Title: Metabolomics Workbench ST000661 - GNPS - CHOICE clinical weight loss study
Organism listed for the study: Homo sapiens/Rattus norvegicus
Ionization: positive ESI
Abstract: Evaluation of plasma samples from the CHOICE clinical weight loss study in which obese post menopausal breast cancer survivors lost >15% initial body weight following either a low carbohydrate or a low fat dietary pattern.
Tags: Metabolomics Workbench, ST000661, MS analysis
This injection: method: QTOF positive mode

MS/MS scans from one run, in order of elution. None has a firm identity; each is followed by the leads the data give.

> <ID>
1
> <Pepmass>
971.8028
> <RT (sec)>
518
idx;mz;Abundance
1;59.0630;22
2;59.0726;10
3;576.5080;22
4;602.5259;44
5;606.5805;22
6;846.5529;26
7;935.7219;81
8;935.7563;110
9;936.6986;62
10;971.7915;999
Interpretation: Best ion formula, uncertain: C59H107N2O8+. Another ion of the same compound would help confirm this. Confidence 0.90.
Annotated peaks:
971.7915 = C59H107N2O8+ (precursor)
935.7563 = C59H101NO7+•
606.5805 = C39H76NO3+

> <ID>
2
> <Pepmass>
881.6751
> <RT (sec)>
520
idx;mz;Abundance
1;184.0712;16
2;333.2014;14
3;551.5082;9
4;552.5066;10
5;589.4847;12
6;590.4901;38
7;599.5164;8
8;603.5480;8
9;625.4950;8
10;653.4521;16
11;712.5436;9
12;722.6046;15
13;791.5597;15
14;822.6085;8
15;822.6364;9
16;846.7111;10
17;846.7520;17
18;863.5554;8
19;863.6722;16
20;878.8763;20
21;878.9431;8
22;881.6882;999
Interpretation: Likely the lipid PC 42:5 (C50H90NO8P, [M+NH4]+). Confidence 0.76.
Annotated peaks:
822.6364 = C48H89NO7P+ (loss of C2H5NO)
822.6085 = C48H87O8P+•
712.5436 = C41H77O7P+•
653.4521 = C37H66O7P+
590.4901 = C33H69NO5P+

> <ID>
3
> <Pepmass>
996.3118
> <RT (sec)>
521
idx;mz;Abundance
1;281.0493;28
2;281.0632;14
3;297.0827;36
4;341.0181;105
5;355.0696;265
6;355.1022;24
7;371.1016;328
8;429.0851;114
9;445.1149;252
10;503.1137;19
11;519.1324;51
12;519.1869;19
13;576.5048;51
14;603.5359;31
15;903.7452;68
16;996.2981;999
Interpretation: Likely siloxane background ion. Confidence 0.95.
